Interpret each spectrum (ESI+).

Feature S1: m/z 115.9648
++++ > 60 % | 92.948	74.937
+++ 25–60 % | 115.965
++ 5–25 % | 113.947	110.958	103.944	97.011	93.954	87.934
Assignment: Reads as inorganic or metal-containing ion. Confidence 0.80. Observed at 4.5 min.

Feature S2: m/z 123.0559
++++ > 60 % | 123.056 [C6H7N2O+ (precursor)]	80.050 [C5H6N+ loss of HNCO]
++ 5–25 % | 106.028 [C6H4NO+ loss of NH3]	96.046	78.034 [C5H4N+ loss of CH3NO]
Assignment: [M+H]+ of C6H6N2O, probably Nicotinamide, NC(=O)c1cccnc1. Likely class: Pyridines and derivatives. Confidence 0.90. Observed at 4.4 min.
Structure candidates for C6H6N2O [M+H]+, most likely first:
Nicotinamide, NC(=O)c1cccnc1, p=0.90
something else, p=0.10

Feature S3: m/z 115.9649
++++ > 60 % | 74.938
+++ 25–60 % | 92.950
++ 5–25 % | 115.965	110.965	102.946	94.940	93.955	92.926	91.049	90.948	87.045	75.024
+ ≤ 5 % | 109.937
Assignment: Reads as inorganic or metal-containing ion. Confidence 0.80. Observed at 4.3 min.

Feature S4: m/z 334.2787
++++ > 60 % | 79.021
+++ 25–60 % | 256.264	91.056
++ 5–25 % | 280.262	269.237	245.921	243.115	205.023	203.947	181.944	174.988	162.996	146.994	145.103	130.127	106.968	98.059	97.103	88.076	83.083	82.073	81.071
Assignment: By mass alone: 88.076 C4H10NO+, 81.071 C6H9+. No confident formula. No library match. Observed at 4.7 min.

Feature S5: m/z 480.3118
++++ > 60 % | 339.289 [C21H39O3+]	83.085 [C6H11+]	81.069 [C6H9+]
+++ 25–60 % | 306.275	184.072 [C5H15NO4P+]	168.135	124.997	95.086 [C7H11+]	86.095 [C5H12N+]	79.054 [C6H7+]
++ 5–25 % | 462.303 [C23H45NO6P+ loss of H2O]	342.309	341.295	311.319	308.288	247.238	211.111	191.182 [C14H23+]	154.123 [C9H16NO+]	97.104	96.079	93.070 [C7H9+]
Assignment: Best ion formula, uncertain: C23H47NO7P+. Likely class: Glycerophospholipids. Confidence 0.58. Observed at 4.5 min.

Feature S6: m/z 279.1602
++++ > 60 % | 149.023 [C8H5O3+]
++ 5–25 % | 150.025	121.029 [C7H5O2+]	105.066	93.072	91.055 [C7H7+]	81.073	79.056
+ ≤ 5 % | 277.215	270.090	209.033	201.928	191.086	167.041	158.966	147.121	131.087	129.070	107.087	95.086	95.048	82.075
Assignment: Tentatively Dibutyl phthalate, CCCCOC(=O)c1ccccc1C(=O)OCCCC or a related isomer (C16H22O4, [M+H]+). Likely class: Benzene and substituted derivatives. Confidence 0.56. Observed at 4.2 min.
Structure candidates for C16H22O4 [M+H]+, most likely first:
Octyl hydrogen phthalate, CCCCCCCCOC(=O)c1ccccc1C(=O)O, p=0.10
Dibutyl phthalate, CCCCOC(=O)c1ccccc1C(=O)OCCCC, p=0.08
Butyl isobutyl phthalate, CCCCOC(=O)c1ccccc1C(=O)OCC(C)C, p=0.05
Diisobutyl phthalate, CC(C)COC(=O)c1ccccc1C(=O)OCC(C)C, p=0.03
something else, p=0.74

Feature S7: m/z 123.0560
++++ > 60 % | 123.056 [C6H7N2O+ (precursor)]	80.049 [C5H6N+ loss of HNCO]
++ 5–25 % | 106.027 [C6H4NO+ loss of NH3]	96.046 [C5H6NO+ loss of HCN]	78.034 [C5H4N+ loss of CH3NO]
+ ≤ 5 % | 116.951	88.008	79.039
Assignment: [M+H]+ of C6H6N2O, probably Nicotinamide, NC(=O)c1cccnc1. Likely class: Pyridines and derivatives. Confidence 0.89. Observed at 4.4 min.
Structure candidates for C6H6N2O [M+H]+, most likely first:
Nicotinamide, NC(=O)c1cccnc1, p=0.89
something else, p=0.11

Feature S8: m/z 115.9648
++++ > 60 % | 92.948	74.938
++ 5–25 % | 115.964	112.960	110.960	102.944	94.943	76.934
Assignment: Reads as inorganic or metal-containing ion. Confidence 0.80. Observed at 4.9 min.

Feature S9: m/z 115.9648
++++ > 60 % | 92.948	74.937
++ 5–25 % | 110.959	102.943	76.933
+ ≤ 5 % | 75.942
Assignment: Reads as inorganic or metal-containing ion. Confidence 0.80. Observed at 4.6 min.

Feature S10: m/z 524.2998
++++ > 60 % | 184.074 [C5H15NO4P+]
+++ 25–60 % | 339.288 [C21H39O3+]	124.999 [C2H6O4P+]	98.984 [H4O4P+]	86.097 [C5H12N+]
++ 5–25 % | 340.293	337.276 [C21H37O3+]	210.181	173.019	122.003	115.971	105.070 [C8H9+]	104.107 [C5H14NO+]	97.102 [C7H13+]	95.088	91.053	87.095	84.045 [C4H6NO+]	83.085 [C6H11+]	81.071 [C6H9+]	79.053
+ ≤ 5 % | 149.045 [C5H9O5+]
Assignment: A weak lead: LPS 18:1, C24H46NO9P, [M+H]+. Confidence 0.64. Observed at 4.7 min.

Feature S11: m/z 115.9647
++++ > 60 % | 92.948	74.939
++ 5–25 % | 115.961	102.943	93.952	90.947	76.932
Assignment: Reads as inorganic or metal-containing ion. Confidence 0.80. Observed at 4.3 min.

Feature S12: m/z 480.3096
++++ > 60 % | 339.289 [C21H39O3+]
+++ 25–60 % | 182.153 [C11H20NO+]	95.087 [C7H11+]	83.085 [C6H11+]
++ 5–25 % | 477.257	341.301	337.276 [C21H37O3+]	315.968	313.810	310.314	230.162	189.169	184.074 [C5H15NO4P+]	178.983	168.146	135.123	129.074	123.082 [C8H11O+]	93.069 [C7H9+]	86.097 [C5H12N+]	85.065 [C5H9O+]	81.070 [C6H9+]
Assignment: Best ion formula, uncertain: C23H47NO7P+. Likely class: Glycerophospholipids. Confidence 0.86. Observed at 4.4 min.

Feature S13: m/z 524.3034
++++ > 60 % | 184.074 [C5H15NO4P+]
+++ 25–60 % | 125.000 [C2H6O4P+]	86.097 [C5H12N+]
++ 5–25 % | 522.359	339.293 [C21H39O3+]	337.272 [C21H37O3+]	327.207 [C18H32O3P+]	133.087 [C6H13O3+]	109.100 [C8H13+]	104.107 [C5H14NO+]	98.985 [H4O4P+]	95.085 [C7H11+]	91.053 [C7H7+]	89.058	81.070 [C6H9+]
+ ≤ 5 % | 341.305 [C21H41O3+]	185.079	155.010	107.087	93.071 [C7H9+]	88.041 [C3H6NO2+]	87.101
Assignment: A weak lead: LPS 18:1, C24H46NO9P, [M+H]+. Confidence 0.65. Observed at 4.5 min.

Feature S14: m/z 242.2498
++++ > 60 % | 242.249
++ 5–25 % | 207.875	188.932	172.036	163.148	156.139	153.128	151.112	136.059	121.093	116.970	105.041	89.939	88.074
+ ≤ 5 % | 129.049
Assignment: Best ion formula, uncertain: C15H32NO+. A better scan would help confirm this. Observed at 4.4 min.

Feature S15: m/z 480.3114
++++ > 60 % | 339.288 [C21H39O3+]
+++ 25–60 % | 93.069 [C7H9+]
++ 5–25 % | 341.295	340.298	338.264	279.103	257.993	190.125	184.136	167.001	139.112 [C9H15O+]	138.141	135.049	124.998 [C2H6O4P+]	105.045	104.107 [C5H14NO+]	97.100	96.084	95.085 [C7H11+]	92.947	86.097 [C5H12N+]	81.069 [C6H9+]
Assignment: Best ion formula, uncertain: C23H47NO7P+. Likely class: Glycerophospholipids. Confidence 0.81. Observed at 4.5 min.

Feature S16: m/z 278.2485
++++ > 60 % | 95.086 [C7H11+]	81.070 [C6H9+]
+++ 25–60 % | 261.218	149.022	109.100 [C8H13+]	105.072	93.070 [C7H9+]	91.054 [C7H7+]	79.054 [C6H7+]
++ 5–25 % | 243.216	190.960	182.178	179.158	173.136	172.956	166.849	150.138	123.121	121.102 [C9H13+]	105.044	83.085 [C6H11+]	82.074
Assignment: Best ion formula, uncertain: C18H32NO+. Confidence 0.83. Observed at 4.4 min.

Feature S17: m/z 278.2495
++++ > 60 % | 81.071 [C6H9+]
+++ 25–60 % | 149.026	93.070 [C7H9+]	79.055 [C6H7+]
++ 5–25 % | 261.223 [C18H29O+ loss of NH3]	245.052	239.103	225.022	177.169	171.118	163.116	146.991	136.112 [C9H14N+]	128.061	123.082 [C8H11O+]	119.085 [C9H11+]	109.102 [C8H13+]	107.086 [C8H11+]	105.070 [C8H9+]	95.085 [C7H11+]	91.053 [C7H7+]	77.037 [C6H5+]
Assignment: Best ion formula, uncertain: C18H32NO+. Confidence 0.54. Observed at 4.3 min.

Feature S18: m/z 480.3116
++++ > 60 % | 339.291 [C21H39O3+]
+++ 25–60 % | 306.276	133.088	125.004	119.086 [C9H11+]	98.985 [H4O4P+]	86.097 [C5H12N+]	83.085 [C6H11+]
++ 5–25 % | 480.312 [C23H47NO7P+ (precursor)]	313.168	308.295 [C20H38NO+]	247.246	245.112	219.002	182.167	140.113	123.116 [C9H15+]	121.101 [C9H13+]	105.043	91.066	89.046	81.073
Assignment: Best ion formula, uncertain: C23H47NO7P+. Likely class: Glycerophospholipids. Confidence 0.58. Observed at 4.5 min.

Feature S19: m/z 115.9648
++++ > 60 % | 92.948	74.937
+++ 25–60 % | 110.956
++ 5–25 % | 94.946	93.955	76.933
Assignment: Reads as inorganic or metal-containing ion. Confidence 0.80. Observed at 4.7 min.

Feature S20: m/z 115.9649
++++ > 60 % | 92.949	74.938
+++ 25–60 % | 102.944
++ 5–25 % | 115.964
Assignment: Reads as inorganic or metal-containing ion. Confidence 0.80. Observed at 4.3 min.

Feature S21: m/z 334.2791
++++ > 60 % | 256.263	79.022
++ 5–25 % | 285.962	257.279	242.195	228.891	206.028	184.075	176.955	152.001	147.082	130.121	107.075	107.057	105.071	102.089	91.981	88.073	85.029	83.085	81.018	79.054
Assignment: By mass alone: 85.029 C4H5O2+, 83.085 C6H11+. No confident formula. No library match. Observed at 4.7 min.

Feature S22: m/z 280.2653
++++ > 60 % | 95.085 [C7H11+]	81.071 [C6H9+]
+++ 25–60 % | 280.264 [C18H34NO+ (precursor)]	105.071 [C8H9+]	93.070 [C7H9+]	83.086 [C6H11+]	79.055 [C6H7+]
++ 5–25 % | 263.235 [C18H31O+ loss of NH3]	245.231	149.024	135.116 [C10H15+]	123.117 [C9H15+]	121.100 [C9H13+]	119.085 [C9H11+]	109.101 [C8H13+]	105.046	97.102 [C7H13+]	97.065 [C6H9O+]	96.087	91.054 [C7H7+]	84.082 [C5H10N+]	80.060
Assignment: Composition C18H34NO+; not identified further. Confidence 0.99. Observed at 4.6 min.

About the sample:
Organism: Mus musculus
MS platform: maXis
Material: footpad tissue
Data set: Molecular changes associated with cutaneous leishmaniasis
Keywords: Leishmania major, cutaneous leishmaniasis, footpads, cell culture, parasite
